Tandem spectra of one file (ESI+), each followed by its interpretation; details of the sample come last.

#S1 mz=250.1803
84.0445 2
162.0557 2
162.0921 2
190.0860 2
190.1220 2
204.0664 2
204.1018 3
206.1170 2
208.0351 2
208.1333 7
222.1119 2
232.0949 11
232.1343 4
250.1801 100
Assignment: Best ion formula, uncertain: C15H24NO2+. tR 2.0 min.

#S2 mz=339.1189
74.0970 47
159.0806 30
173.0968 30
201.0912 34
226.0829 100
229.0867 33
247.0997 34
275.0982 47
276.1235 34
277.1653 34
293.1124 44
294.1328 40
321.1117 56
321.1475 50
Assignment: By mass alone: 159.0806 C11H11O+, 74.0970 C4H12N+. tR 2.1 min.

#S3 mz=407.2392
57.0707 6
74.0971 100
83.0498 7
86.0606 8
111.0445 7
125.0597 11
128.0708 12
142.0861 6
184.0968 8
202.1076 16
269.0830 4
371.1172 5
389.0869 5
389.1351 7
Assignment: Tentative formulas, best first: C18H35N2O8+ (55% of fragment height). By mass alone: 128.0708 C6H10NO2+, 111.0445 C6H7O2+, 86.0606 C4H8NO+, 83.0498 C5H7O+, 74.0971 C4H12N+. tR 2.0 min.

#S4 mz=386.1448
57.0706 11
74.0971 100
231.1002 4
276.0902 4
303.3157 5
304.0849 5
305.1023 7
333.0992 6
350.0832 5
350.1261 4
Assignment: Best ion formula, uncertain: C17H24NO9+. This ion alone may not settle the call. tR 2.1 min.
Assigned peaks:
- 57.0706: C4H9+
- 74.0971: C4H12N+
- 305.1023: C16H17O6+ (CH7NO3 lost)

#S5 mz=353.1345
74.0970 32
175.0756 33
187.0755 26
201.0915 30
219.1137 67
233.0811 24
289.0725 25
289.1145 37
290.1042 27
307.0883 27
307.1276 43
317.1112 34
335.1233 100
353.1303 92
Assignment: Best ion formula, uncertain: C16H21N2O7+. A better scan would help confirm this. tR 2.0 min.
Assigned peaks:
- 74.0970: C4H12N+
- 175.0756: C11H11O2+ (C5H10N2O5 lost)
- 187.0755: C12H11O2+ (C4H10N2O5 lost)
- 201.0915: C13H13O2+ (C3H8N2O5 lost)
- 219.1137: C12H15N2O2+ (C4H6O5 lost)
- 233.0811: C13H13O4+ (C3H8N2O3 lost)
- 289.0725: C15H13O6+ (CH8N2O lost)
- 290.1042: C15H16NO5+ (CH5NO2 lost)

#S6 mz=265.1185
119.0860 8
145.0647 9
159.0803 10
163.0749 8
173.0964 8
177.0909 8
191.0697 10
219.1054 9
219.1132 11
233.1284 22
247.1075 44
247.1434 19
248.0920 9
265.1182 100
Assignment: Composition C13H17N2O4+; not identified further. tR 2.1 min.
Assigned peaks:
- 119.0860: C9H11+ (C4H6N2O4 lost)
- 145.0647: C10H9O+ (C3H8N2O3 lost)
- 159.0803: C11H11O+ (C2H6N2O3 lost)
- 173.0964: C12H13O+ (CH4N2O3 lost)
- 177.0909: C11H13O2+ (C2H4N2O2 lost)
- 219.1132: C12H15N2O2+ (CH2O2 lost)
- 248.0920: C13H14NO4+ (NH3 lost)
- 265.1182: C13H17N2O4+ (precursor)

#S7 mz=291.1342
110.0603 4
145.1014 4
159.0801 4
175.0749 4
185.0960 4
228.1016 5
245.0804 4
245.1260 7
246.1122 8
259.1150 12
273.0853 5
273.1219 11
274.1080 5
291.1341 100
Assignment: Best ion formula, uncertain: C15H19N2O4+. tR 2.0 min.

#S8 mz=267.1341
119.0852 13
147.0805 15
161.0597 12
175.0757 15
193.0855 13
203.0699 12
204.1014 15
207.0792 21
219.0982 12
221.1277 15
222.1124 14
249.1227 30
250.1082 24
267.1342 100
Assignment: Best ion formula, uncertain: C13H19N2O4+. tR 2.1 min.
Assigned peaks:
- 119.0852: C9H11+ (C4H8N2O4 lost)
- 147.0805: C10H11O+ (C3H8N2O3 lost)
- 161.0597: C10H9O2+ (C3H10N2O2 lost)
- 175.0757: C11H11O2+ (C2H8N2O2 lost)
- 222.1124: C12H16NO3+ (CH3NO lost)
- 250.1082: C13H16NO4+ (NH3 lost)
- 267.1342: C13H19N2O4+ (precursor)

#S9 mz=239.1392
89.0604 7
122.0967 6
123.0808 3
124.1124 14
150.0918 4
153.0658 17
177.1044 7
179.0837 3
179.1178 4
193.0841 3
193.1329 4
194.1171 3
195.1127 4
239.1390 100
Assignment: Ion C12H19N2O3+, likely [M+H]+ of C12H18N2O3; structure open. tR 2.1 min.
Assigned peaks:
- 122.0967: C8H12N+ (C4H7NO3 lost)
- 123.0808: C8H11O+ (C4H8N2O2 lost)
- 124.1124: C8H14N+ (C4H5NO3 lost)
- 150.0918: C9H12NO+ (C3H7NO2 lost)
- 153.0658: C7H9N2O2+ (C5H10O lost)
- 179.1178: C10H15N2O+ (C2H4O2 lost)
- 195.1127: C10H15N2O2+ (C2H4O lost)
- 239.1390: C12H19N2O3+ (precursor)

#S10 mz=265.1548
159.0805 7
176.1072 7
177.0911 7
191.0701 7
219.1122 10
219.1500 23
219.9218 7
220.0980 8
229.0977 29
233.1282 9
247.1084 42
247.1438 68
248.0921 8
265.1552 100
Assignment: Composition C14H21N2O3+; not identified further. tR 2.0 min.

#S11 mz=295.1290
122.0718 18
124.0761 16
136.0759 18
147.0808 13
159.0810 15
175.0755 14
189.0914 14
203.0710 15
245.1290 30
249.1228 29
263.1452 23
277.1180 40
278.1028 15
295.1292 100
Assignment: Ion C14H19N2O5+, likely [M+H]+ of C14H18N2O5; structure open. A better scan would help confirm this. tR 2.0 min.
Assigned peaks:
- 124.0761: C7H10NO+ (C7H9NO4 lost)
- 136.0759: C8H10NO+ (C6H9NO4 lost)
- 147.0808: C10H11O+ (C4H8N2O4 lost)
- 159.0810: C11H11O+ (C3H8N2O4 lost)
- 175.0755: C11H11O2+ (C3H8N2O3 lost)
- 189.0914: C12H13O2+ (C2H6N2O3 lost)
- 203.0710: C12H11O3+ (C2H8N2O2 lost)
- 278.1028: C14H16NO5+ (NH3 lost)
- 295.1292: C14H19N2O5+ (precursor)
Possible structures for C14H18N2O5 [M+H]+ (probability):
- 0.45 NC(=O)CCC(NC(Cc1ccccc1)C(=O)O)C(=O)O
- 0.04 Glutamylphenylalanine, NC(CCC(=O)NC(Cc1ccccc1)C(=O)O)C(=O)O
- 0.03 COc1cc(C=CCNC(CC(N)=O)C(=O)O)ccc1O
- 0.48 not listed

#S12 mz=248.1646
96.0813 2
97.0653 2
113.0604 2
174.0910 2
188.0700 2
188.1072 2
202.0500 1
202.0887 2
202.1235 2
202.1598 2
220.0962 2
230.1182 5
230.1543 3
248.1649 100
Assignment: Composition C15H22NO2+; not identified further. tR 2.1 min.
Assigned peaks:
- 96.0813: C6H10N+ (C9H12O2 lost)
- 97.0653: C6H9O+ (C9H13NO lost)
- 113.0604: C6H9O2+ (C9H13N lost)
- 174.0910: C11H12NO+ (C4H10O lost)
- 188.1072: C12H14NO+ (C3H8O lost)
- 202.1235: C13H16NO+ (C2H6O lost)
- 202.1598: C14H20N+ (CH2O2 lost)
- 230.1543: C15H20NO+ (H2O lost)
- 248.1649: C15H22NO2+ (precursor)

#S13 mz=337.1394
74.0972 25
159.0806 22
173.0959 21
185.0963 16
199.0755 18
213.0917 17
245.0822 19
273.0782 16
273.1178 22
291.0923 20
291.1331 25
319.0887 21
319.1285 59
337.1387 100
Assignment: Best ion formula, uncertain: C16H21N2O6+. A better scan would help confirm this. tR 2.1 min.
Assigned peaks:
- 74.0972: C4H12N+
- 159.0806: C11H11O+ (C5H10N2O5 lost)
- 173.0959: C12H13O+ (C4H8N2O5 lost)
- 185.0963: C13H13O+ (C3H8N2O5 lost)
- 199.0755: C13H11O2+ (C3H10N2O4 lost)
- 213.0917: C14H13O2+ (C2H8N2O4 lost)
- 245.0822: C14H13O4+ (C2H8N2O2 lost)
- 337.1387: C16H21N2O6+ (precursor)

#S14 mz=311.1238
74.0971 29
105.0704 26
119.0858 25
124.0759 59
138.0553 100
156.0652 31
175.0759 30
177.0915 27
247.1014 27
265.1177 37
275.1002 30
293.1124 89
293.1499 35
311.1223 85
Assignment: By mass alone: 138.0553 C7H8NO2+, 124.0759 C7H10NO+, 119.0858 C9H11+, 105.0704 C8H9+, 74.0971 C4H12N+. tR 2.0 min.

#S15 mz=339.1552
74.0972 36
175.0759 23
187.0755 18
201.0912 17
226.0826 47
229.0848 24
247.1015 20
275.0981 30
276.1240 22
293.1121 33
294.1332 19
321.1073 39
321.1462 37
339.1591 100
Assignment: Losses from the precursor: H2O to 321.1462. tR 2.1 min.

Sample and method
Source given for the study: environmental samples
Mass spectrometer: Q Exactive HF
Preparation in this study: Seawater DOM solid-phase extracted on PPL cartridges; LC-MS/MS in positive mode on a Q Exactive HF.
Sample metadata: method: LC-MS/MS positive mode, Q Exactive HF; setting: ocean cast 67; extract: PPL solid-phase extraction; material: seawater dissolved organic matter
Study: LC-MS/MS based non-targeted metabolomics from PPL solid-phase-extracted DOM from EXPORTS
Keywords: DOM, LC-MS/MS
